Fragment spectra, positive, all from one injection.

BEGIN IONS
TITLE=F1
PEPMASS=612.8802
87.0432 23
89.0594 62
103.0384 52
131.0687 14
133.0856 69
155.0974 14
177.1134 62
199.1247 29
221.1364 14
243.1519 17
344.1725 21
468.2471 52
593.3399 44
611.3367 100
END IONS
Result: Fragments with one fitting formula: 133.0856 C6H13O3+, 103.0384 C4H7O3+, 89.0594 C4H9O2+, 87.0432 C4H7O2+. Often a marker: 133.0856 (polyethylene glycol unit), 89.0594 (polyethylene glycol unit); isomers are possible. Observed at 223 s.

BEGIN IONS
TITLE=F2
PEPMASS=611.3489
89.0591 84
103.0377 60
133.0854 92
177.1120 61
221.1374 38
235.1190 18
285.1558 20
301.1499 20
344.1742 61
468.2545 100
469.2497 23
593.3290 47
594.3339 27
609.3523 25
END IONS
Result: Fragments with one fitting formula: 133.0854 C6H13O3+, 89.0591 C4H9O2+. Often a marker: 133.0854 (polyethylene glycol unit), 89.0591 (polyethylene glycol unit); isomers are possible. Observed at 223 s.

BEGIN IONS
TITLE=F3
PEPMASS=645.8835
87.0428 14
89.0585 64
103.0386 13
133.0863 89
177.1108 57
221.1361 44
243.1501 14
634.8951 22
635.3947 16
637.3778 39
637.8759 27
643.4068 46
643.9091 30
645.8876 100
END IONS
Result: Fragments with one fitting formula: 133.0863 C6H13O3+, 103.0386 C4H7O3+. Often a marker: 133.0863 (polyethylene glycol unit); isomers are possible. Observed at 225 s.

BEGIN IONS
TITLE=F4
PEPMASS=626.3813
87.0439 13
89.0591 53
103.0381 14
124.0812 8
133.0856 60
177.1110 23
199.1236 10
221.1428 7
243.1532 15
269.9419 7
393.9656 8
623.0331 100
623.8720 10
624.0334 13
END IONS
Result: Fragments with one fitting formula: 133.0856 C6H13O3+, 103.0381 C4H7O3+, 89.0591 C4H9O2+, 87.0439 C4H7O2+. Often a marker: 133.0856 (polyethylene glycol unit), 89.0591 (polyethylene glycol unit); isomers are possible. Observed at 225 s.

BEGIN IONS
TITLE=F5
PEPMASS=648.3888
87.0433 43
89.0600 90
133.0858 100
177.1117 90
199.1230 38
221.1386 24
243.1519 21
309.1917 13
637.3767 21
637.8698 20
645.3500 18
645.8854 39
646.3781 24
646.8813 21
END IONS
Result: Fragments with one fitting formula: 133.0858 C6H13O3+, 89.0600 C4H9O2+, 87.0433 C4H7O2+. Often a marker: 133.0858 (polyethylene glycol unit), 89.0600 (polyethylene glycol unit); isomers are possible. Observed at 225 s.

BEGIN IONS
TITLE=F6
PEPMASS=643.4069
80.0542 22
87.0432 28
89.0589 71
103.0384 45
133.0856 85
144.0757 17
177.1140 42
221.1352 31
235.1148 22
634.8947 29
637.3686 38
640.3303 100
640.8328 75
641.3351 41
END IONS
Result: Ion formula probably C34H59O11+. This scan alone may not settle the call. Much of the strong signal is not assigned to this ion. Observed at 225 s.

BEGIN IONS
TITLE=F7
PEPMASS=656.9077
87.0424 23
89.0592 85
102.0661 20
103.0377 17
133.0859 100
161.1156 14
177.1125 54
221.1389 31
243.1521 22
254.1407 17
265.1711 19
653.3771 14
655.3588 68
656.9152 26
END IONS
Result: Fragments with one fitting formula: 133.0859 C6H13O3+, 102.0661 C3H8N3O+, 89.0592 C4H9O2+. Often a marker: 133.0859 (polyethylene glycol unit), 89.0592 (polyethylene glycol unit); isomers are possible. Observed at 226 s.

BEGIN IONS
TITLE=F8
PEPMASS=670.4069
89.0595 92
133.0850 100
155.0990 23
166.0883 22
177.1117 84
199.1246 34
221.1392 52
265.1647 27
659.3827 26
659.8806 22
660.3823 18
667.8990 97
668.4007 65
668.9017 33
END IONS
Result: Fragments with one fitting formula: 89.0595 C4H9O2+. Often a marker: 89.0595 (polyethylene glycol unit); isomers are possible. Observed at 226 s.

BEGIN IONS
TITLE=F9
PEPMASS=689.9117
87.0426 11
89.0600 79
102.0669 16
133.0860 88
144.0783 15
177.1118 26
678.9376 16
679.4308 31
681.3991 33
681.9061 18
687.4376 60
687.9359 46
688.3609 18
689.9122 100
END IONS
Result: Fragments with one fitting formula: 133.0860 C6H13O3+, 89.0600 C4H9O2+. Often a marker: 133.0860 (polyethylene glycol unit), 89.0600 (polyethylene glycol unit); isomers are possible. Observed at 226 s.

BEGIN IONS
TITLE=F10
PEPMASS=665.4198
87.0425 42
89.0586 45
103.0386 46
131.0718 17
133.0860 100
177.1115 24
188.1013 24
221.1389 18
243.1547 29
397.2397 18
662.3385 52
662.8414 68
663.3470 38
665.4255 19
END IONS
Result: Ion formula probably C32H66KO11+. This scan alone may not settle the call. Much of the strong signal is not assigned to this ion. Observed at 227 s.

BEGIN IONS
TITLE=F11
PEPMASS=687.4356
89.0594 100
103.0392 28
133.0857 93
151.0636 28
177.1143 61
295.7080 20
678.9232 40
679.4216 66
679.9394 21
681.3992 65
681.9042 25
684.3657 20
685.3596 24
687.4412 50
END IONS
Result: Fragments with one fitting formula: 133.0857 C6H13O3+, 103.0392 C4H7O3+, 89.0594 C4H9O2+. Often a marker: 133.0857 (polyethylene glycol unit), 89.0594 (polyethylene glycol unit); isomers are possible. Observed at 227 s.

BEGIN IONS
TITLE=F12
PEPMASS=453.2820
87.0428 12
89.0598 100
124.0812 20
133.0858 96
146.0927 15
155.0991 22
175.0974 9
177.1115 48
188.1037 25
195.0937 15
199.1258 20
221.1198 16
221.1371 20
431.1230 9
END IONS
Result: Fragments with one fitting formula: 133.0858 C6H13O3+, 89.0598 C4H9O2+. Often a marker: 133.0858 (polyethylene glycol unit), 89.0598 (polyethylene glycol unit); isomers are possible. Observed at 228 s.

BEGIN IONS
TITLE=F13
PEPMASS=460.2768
80.0546 16
87.0441 12 C4H7O2+
89.0590 100 C4H9O2+
102.0683 12
124.0840 19
133.0859 56 C6H13O3+
146.0948 22
155.0989 63
166.0906 23
173.0813 13 C8H13O4+
177.1115 56 C8H17O4+
188.1059 16 C12H14NO+
199.1278 19
221.1370 13 C10H21O5+
END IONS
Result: Ion formula probably C19H42NO11+. This scan alone may not settle the call. Observed at 228 s.
Structure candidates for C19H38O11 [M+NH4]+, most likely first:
- O=C(O)CCOCCOCCOCCOCCOCCOCCOCCOCCO, p=0.34
- COC(=O)COCCOCCOCCOCCOCCOCCOCCOCCO, p=0.04
- not listed, p=0.62

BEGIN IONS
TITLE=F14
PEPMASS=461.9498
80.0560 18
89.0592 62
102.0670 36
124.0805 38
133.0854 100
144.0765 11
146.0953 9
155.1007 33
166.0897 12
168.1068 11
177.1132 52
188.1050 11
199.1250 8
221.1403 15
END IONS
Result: Fragments with one fitting formula: 144.0765 C5H10N3O2+, 133.0854 C6H13O3+, 89.0592 C4H9O2+. Often a marker: 133.0854 (polyethylene glycol unit), 89.0592 (polyethylene glycol unit); isomers are possible. Observed at 228 s.

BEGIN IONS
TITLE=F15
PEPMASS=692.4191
87.0468 15
89.0595 100 C4H9O2+
117.0860 15
133.0849 59 C6H13O3+
147.0605 15
177.1121 97 C8H17O4+
199.1270 34
221.1444 23
243.1529 31
265.1649 18 C12H25O6+
681.3986 17
685.9136 22
689.9088 42
690.4095 30
END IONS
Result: Ion formula probably C34H62NO13+. This scan alone may not settle the call. Observed at 228 s.

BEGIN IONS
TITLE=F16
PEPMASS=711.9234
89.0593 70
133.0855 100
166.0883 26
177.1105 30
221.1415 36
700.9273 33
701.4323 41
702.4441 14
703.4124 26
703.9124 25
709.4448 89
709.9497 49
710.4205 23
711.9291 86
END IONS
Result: Fragments with one fitting formula: 133.0855 C6H13O3+, 89.0593 C4H9O2+. Often a marker: 133.0855 (polyethylene glycol unit), 89.0593 (polyethylene glycol unit); isomers are possible. Observed at 229 s.

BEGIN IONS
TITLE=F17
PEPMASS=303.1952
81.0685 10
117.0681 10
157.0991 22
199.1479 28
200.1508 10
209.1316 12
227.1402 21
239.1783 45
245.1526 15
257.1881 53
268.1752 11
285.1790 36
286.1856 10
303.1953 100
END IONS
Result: Composition C19H27O3+; not identified further. This scan alone may not settle the call. Observed at 230 s.

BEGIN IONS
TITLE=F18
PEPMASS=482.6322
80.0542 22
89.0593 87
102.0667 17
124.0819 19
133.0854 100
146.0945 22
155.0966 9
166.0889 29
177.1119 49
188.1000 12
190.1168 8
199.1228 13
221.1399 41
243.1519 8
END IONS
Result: Fragments with one fitting formula: 133.0854 C6H13O3+, 89.0593 C4H9O2+. Often a marker: 133.0854 (polyethylene glycol unit), 89.0593 (polyethylene glycol unit); isomers are possible. Observed at 230 s.

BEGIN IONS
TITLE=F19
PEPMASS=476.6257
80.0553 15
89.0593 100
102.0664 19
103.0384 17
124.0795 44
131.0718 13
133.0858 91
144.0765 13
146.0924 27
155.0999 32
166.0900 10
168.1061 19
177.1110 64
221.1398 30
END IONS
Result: Fragments with one fitting formula: 144.0765 C5H10N3O2+, 133.0858 C6H13O3+, 103.0384 C4H7O3+, 89.0593 C4H9O2+. Often a marker: 133.0858 (polyethylene glycol unit), 89.0593 (polyethylene glycol unit); isomers are possible. Observed at 230 s.

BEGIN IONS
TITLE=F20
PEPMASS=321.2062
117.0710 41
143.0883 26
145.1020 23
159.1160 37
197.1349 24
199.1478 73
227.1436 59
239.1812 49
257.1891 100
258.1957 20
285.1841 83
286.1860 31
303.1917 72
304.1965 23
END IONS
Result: Composition C19H29O4+; not identified further. Another ion of the same compound would help confirm this. Observed at 231 s.

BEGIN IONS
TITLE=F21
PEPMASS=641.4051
159.1142 12
175.1548 10
199.1493 13
239.1793 24 C18H23+
240.1853 12
257.1892 55 C18H25O+
285.1809 19
291.1684 12
295.6945 9
303.1944 100 C19H27O3+
304.2005 21
321.2068 35
322.2077 20
500.2034 10
END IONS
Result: Ion formula probably C38H57O8+. Observed at 231 s.

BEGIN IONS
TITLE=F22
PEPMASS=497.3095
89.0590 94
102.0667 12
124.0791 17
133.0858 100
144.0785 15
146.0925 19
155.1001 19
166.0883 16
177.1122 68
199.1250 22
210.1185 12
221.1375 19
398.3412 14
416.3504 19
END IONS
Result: Ion formula probably C27H45O8+. This scan alone may not settle the call. Observed at 232 s.

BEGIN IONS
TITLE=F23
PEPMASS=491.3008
80.0548 9
89.0596 100
102.0666 26
124.0805 24
131.0695 11 C6H11O3+
133.0854 69
144.0784 9
146.0947 15
155.0990 17
166.0890 8
175.0957 12 C8H15O4+
177.1104 48
199.1271 19
221.1402 11
END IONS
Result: Ion formula probably C28H43O7+. Another ion of the same compound would help confirm this. Observed at 232 s.

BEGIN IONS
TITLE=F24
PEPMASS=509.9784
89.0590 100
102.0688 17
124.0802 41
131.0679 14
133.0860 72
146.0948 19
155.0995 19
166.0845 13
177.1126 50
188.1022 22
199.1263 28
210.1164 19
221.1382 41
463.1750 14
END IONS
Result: Fragments with one fitting formula: 133.0860 C6H13O3+, 89.0590 C4H9O2+. Often a marker: 133.0860 (polyethylene glycol unit), 89.0590 (polyethylene glycol unit); isomers are possible. Observed at 232 s.

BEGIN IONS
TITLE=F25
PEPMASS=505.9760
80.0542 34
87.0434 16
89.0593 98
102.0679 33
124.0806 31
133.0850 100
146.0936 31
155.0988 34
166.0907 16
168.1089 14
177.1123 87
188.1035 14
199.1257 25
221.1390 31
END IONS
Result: Fragments with one fitting formula: 89.0593 C4H9O2+, 87.0434 C4H7O2+. Often a marker: 89.0593 (polyethylene glycol unit); isomers are possible. Observed at 233 s.

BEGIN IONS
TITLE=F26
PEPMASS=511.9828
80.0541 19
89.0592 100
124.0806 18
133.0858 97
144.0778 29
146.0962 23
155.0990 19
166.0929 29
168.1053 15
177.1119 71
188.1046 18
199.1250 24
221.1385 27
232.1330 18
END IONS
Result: Fragments with one fitting formula: 146.0962 C10H12N+, 133.0858 C6H13O3+, 89.0592 C4H9O2+. Often a marker: 133.0858 (polyethylene glycol unit), 89.0592 (polyethylene glycol unit); isomers are possible. Observed at 233 s.

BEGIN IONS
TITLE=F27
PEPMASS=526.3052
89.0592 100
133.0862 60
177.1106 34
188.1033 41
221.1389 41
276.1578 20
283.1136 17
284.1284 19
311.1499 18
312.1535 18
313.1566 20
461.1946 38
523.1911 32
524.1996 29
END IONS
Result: Fragments with one fitting formula: 133.0862 C6H13O3+, 89.0592 C4H9O2+. Often a marker: 133.0862 (polyethylene glycol unit), 89.0592 (polyethylene glycol unit); isomers are possible. Observed at 233 s.

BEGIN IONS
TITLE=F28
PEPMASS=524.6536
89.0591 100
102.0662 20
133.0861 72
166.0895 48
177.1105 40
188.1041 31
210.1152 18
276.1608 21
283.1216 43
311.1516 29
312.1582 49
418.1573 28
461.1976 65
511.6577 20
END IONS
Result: Fragments with one fitting formula: 133.0861 C6H13O3+, 89.0591 C4H9O2+. Often a marker: 133.0861 (polyethylene glycol unit), 89.0591 (polyethylene glycol unit); isomers are possible. Observed at 233 s.

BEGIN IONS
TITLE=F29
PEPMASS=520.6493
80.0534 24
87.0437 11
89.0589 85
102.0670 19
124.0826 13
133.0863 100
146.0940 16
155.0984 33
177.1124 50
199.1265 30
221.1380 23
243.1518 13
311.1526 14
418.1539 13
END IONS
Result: Fragments with one fitting formula: 133.0863 C6H13O3+, 89.0589 C4H9O2+, 87.0437 C4H7O2+. Often a marker: 133.0863 (polyethylene glycol unit), 89.0589 (polyethylene glycol unit); isomers are possible. Observed at 234 s.

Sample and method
Sample origin: Homo sapiens
Acquired on: maXis impact HD
Method: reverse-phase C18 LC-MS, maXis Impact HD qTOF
Material: stool (fecal swab)
Extract: 90% ethanol-water
Dataset: American Gut Phase 1 - Metabolomics
MassIVE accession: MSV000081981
